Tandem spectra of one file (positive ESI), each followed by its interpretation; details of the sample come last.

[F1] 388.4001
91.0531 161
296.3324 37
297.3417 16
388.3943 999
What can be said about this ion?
Best ion formula, uncertain: C27H50N+. tR 8.2 min.
Candidates for C27H50N [M]+, with the chance of each: N-Benzyldimethylstearyl ammonium, CCCCCCCCCCCCCCCCCC[N+](C)(C)Cc1ccccc1, p=13% | other, p=87%
Annotated peaks: 91.0531: C7H7+ | 296.3324: C20H42N+ | 388.3943: C27H50N+ (precursor)

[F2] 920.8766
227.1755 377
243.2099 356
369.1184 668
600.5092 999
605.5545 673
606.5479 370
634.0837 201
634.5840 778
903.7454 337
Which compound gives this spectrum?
Best ion formula, uncertain: C58H114NO6+. This scan alone may not settle the call. tR 8.2 min.

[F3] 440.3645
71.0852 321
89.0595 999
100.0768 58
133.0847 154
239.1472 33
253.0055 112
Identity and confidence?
[M+NH4]+ of C22H46O7; a weak lead is CCCCCCCCCCOCCOCCOCCOCCOCCOCCO or something close to it. Class: Organooxygen compounds. tR 8.3 min.
Candidates for C22H46O7 [M+NH4]+, with the chance of each: CCCCCCCCCCOCCOCCOCCOCCOCCOCCO, p=34% | CC(C)CCCCCCCOCCOCCOCCOCCOCCOCCO, p=6% | other, p=60%
Annotated peaks: 71.0852: C5H11+ | 89.0595: C4H9O2+ | 133.0847: C6H13O3+

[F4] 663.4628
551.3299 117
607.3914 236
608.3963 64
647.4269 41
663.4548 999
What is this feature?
[M+H]+ of C42H63O4P; best candidate, uncertain: Tris(2,4-di-tert-butylphenyl)phosphate, CC(C)(C)c1ccc(OP(=O)(Oc2ccc(C(C)(C)C)cc2C(C)(C)C)Oc2ccc(C(C)(C)C)cc2C(C)(C)C)c(C(C)(C)C)c1. This scan alone may not settle the call. tR 8.4 min.
Candidates for C42H63O4P [M+H]+, with the chance of each: Tris(2,4-di-tert-butylphenyl)phosphate, CC(C)(C)c1ccc(OP(=O)(Oc2ccc(C(C)(C)C)cc2C(C)(C)C)Oc2ccc(C(C)(C)C)cc2C(C)(C)C)c(C(C)(C)C)c1, p=67% | tris(3,5-ditert-butylphenyl) phosphate, CC(C)(C)c1cc(OP(=O)(Oc2cc(C(C)(C)C)cc(C(C)(C)C)c2)Oc2cc(C(C)(C)C)cc(C(C)(C)C)c2)cc(C(C)(C)C)c1, p=4% | other, p=29%
Annotated peaks: 551.3299: C34H48O4P+ | 607.3914: C38H56O4P+ | 663.4548: C42H64O4P+ (precursor)

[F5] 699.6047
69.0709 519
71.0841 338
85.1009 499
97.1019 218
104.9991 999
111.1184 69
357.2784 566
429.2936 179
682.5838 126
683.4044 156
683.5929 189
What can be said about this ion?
Fragments with one fitting formula: 97.1019 C7H13+, 85.1009 C6H13+. tR 8.5 min.

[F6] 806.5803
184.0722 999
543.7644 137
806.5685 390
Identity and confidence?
Best ion formula, uncertain: C46H81NO8P+. Class: Glycerophospholipids. This scan alone may not settle the call. tR 8.9 min.
Annotated peaks: 184.0722: C5H15NO4P+ | 806.5685: C46H81NO8P+ (precursor)

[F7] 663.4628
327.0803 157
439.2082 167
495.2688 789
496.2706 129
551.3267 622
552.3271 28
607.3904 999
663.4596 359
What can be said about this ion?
[M+H]+ of C42H63O4P; best candidate, uncertain: Tris(2,4-di-tert-butylphenyl)phosphate, CC(C)(C)c1ccc(OP(=O)(Oc2ccc(C(C)(C)C)cc2C(C)(C)C)Oc2ccc(C(C)(C)C)cc2C(C)(C)C)c(C(C)(C)C)c1. Class: Organic phosphoric acids and derivatives. tR 9.0 min.
Candidates for C42H63O4P [M+H]+, with the chance of each: Tris(2,4-di-tert-butylphenyl)phosphate, CC(C)(C)c1ccc(OP(=O)(Oc2ccc(C(C)(C)C)cc2C(C)(C)C)Oc2ccc(C(C)(C)C)cc2C(C)(C)C)c(C(C)(C)C)c1, p=51% | other, p=49%
Annotated peaks: 551.3267: C34H48O4P+ | 607.3904: C38H56O4P+ | 663.4596: C42H64O4P+ (precursor)

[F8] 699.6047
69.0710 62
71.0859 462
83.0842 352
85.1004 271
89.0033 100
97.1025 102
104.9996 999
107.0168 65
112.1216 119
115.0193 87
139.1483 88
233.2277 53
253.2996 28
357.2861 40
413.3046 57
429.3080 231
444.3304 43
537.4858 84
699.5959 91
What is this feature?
Fragments with one fitting formula: 139.1483 C10H19+, 85.1004 C6H13+, 71.0859 C5H11+. tR 9.0 min.

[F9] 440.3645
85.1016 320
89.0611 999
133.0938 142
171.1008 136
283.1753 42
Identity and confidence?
Best ion formula, uncertain: C22H50NO7+. This scan alone may not settle the call. tR 9.1 min.

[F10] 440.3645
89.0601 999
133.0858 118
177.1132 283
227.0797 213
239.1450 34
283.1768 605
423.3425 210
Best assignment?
Best ion formula, uncertain: C22H50NO7+. This scan alone may not settle the call. tR 9.2 min.

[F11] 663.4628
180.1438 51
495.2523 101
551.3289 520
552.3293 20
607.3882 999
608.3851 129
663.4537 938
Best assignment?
Likely Tris(2,4-di-tert-butylphenyl)phosphate, CC(C)(C)c1ccc(OP(=O)(Oc2ccc(C(C)(C)C)cc2C(C)(C)C)Oc2ccc(C(C)(C)C)cc2C(C)(C)C)c(C(C)(C)C)c1 or a close isomer (C42H63O4P, [M+H]+). tR 9.2 min.
Candidates for C42H63O4P [M+H]+, with the chance of each: Tris(2,4-di-tert-butylphenyl)phosphate, CC(C)(C)c1ccc(OP(=O)(Oc2ccc(C(C)(C)C)cc2C(C)(C)C)Oc2ccc(C(C)(C)C)cc2C(C)(C)C)c(C(C)(C)C)c1, p=43% | other, p=57%
Annotated peaks: 551.3289: C34H48O4P+ | 607.3882: C38H56O4P+ | 663.4537: C42H64O4P+ (precursor)

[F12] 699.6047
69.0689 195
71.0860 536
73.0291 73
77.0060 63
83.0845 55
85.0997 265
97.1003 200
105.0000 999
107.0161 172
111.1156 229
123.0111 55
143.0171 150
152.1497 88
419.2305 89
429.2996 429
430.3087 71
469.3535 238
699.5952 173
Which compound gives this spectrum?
Best ion formula, uncertain: C42H83O5S+. tR 9.3 min.
Candidates for C42H82O5S [M+H]+, with the chance of each: octadecyl 3-(3-octadecoxy-3-oxopropyl)sulfinylpropanoate, CCCCCCCCCCCCCCCCCCOC(=O)CCS(=O)CCC(=O)OCCCCCCCCCCCCCCCCCC, p=9% | CCCCCCCCCCCCCCCCCCOC(=O)CCSCCC(=O)OCCCCCCCCCCCCCCCCCCO (in silico), p=4% | CC(C)CCCCCCCCCCCCCCCOC(=O)CC[S+]([O-])CCC(=O)OCCCCCCCCCCCCCCCC(C)C (in silico), p=4% | other, p=83%
Annotated peaks: 69.0689: C5H9+ | 71.0860: C5H11+ | 73.0291: C3H5O2+ | 77.0060: C2H5OS+ | 83.0845: C6H11+ | 97.1003: C7H13+ | 105.0000: C3H5O2S+ | 107.0161: C3H7O2S+ | 111.1156: C8H15+ | 123.0111: C3H7O3S+ | 699.5952: C42H83O5S+ (precursor)

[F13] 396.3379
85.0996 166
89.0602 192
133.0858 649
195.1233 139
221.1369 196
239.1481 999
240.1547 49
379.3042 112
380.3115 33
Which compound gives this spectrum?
[M+NH4]+ of C20H42O6; a weak lead is 2-[2-[2-[2-(2-decoxyethoxy)ethoxy]ethoxy]ethoxy]ethanol, CCCCCCCCCCOCCOCCOCCOCCOCCO or something close to it. Class: Organooxygen compounds. tR 9.5 min.
Candidates for C20H42O6 [M+NH4]+, with the chance of each: 2-[2-[2-[2-(2-decoxyethoxy)ethoxy]ethoxy]ethoxy]ethanol, CCCCCCCCCCOCCOCCOCCOCCOCCO, p=34% | CCCCC(C)CCCCOCCOCCOCCOCCOCCO, p=6% | CCCCCC(CCC)COCCOCCOCCOCCOCCO, p=4% | other, p=56%
Annotated peaks: 89.0602: C4H9O2+ | 133.0858: C6H13O3+ | 195.1233: C8H19O5+ | 239.1481: C10H23O6+ | 379.3042: C20H43O6+

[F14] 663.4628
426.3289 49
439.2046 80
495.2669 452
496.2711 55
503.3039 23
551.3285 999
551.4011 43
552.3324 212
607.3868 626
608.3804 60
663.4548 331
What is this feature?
[M+H]+ of C42H63O4P; best candidate, uncertain: Tris(2,4-di-tert-butylphenyl)phosphate, CC(C)(C)c1ccc(OP(=O)(Oc2ccc(C(C)(C)C)cc2C(C)(C)C)Oc2ccc(C(C)(C)C)cc2C(C)(C)C)c(C(C)(C)C)c1. Class: Organic phosphoric acids and derivatives. tR 9.5 min.
Candidates for C42H63O4P [M+H]+, with the chance of each: Tris(2,4-di-tert-butylphenyl)phosphate, CC(C)(C)c1ccc(OP(=O)(Oc2ccc(C(C)(C)C)cc2C(C)(C)C)Oc2ccc(C(C)(C)C)cc2C(C)(C)C)c(C(C)(C)C)c1, p=50% | other, p=50%
Annotated peaks: 439.2046: C26H32O4P+ | 495.2669: C30H40O4P+ | 551.3285: C34H48O4P+ | 607.3868: C38H56O4P+ | 663.4548: C42H64O4P+ (precursor)

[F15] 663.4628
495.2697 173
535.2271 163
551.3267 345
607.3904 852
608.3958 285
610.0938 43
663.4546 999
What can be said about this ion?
Likely Tris(2,4-di-tert-butylphenyl)phosphate, CC(C)(C)c1ccc(OP(=O)(Oc2ccc(C(C)(C)C)cc2C(C)(C)C)Oc2ccc(C(C)(C)C)cc2C(C)(C)C)c(C(C)(C)C)c1 or a close isomer (C42H63O4P, [M+H]+). Class: Organic phosphoric acids and derivatives. tR 9.5 min.
Candidates for C42H63O4P [M+H]+, with the chance of each: Tris(2,4-di-tert-butylphenyl)phosphate, CC(C)(C)c1ccc(OP(=O)(Oc2ccc(C(C)(C)C)cc2C(C)(C)C)Oc2ccc(C(C)(C)C)cc2C(C)(C)C)c(C(C)(C)C)c1, p=43% | other, p=57%
Annotated peaks: 551.3267: C34H48O4P+ | 607.3904: C38H56O4P+ | 663.4546: C42H64O4P+ (precursor)

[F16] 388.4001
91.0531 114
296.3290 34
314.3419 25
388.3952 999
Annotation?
Best ion formula, uncertain: C27H50N+. tR 9.5 min.
Candidates for C27H50N [M]+, with the chance of each: N-Benzyldimethylstearyl ammonium, CCCCCCCCCCCCCCCCCC[N+](C)(C)Cc1ccccc1, p=18% | other, p=82%
Annotated peaks: 91.0531: C7H7+ | 296.3290: C20H42N+ | 388.3952: C27H50N+ (precursor)

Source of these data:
MS platform: 6560 Q-TOF LC/MS
Study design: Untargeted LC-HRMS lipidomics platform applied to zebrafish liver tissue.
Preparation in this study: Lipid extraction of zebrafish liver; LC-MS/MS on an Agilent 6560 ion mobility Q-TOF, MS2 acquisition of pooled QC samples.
Run details: run type: pooled QC
Study: Lipidomics of zebrafish liver tissues
Keywords: lipidomics
Repository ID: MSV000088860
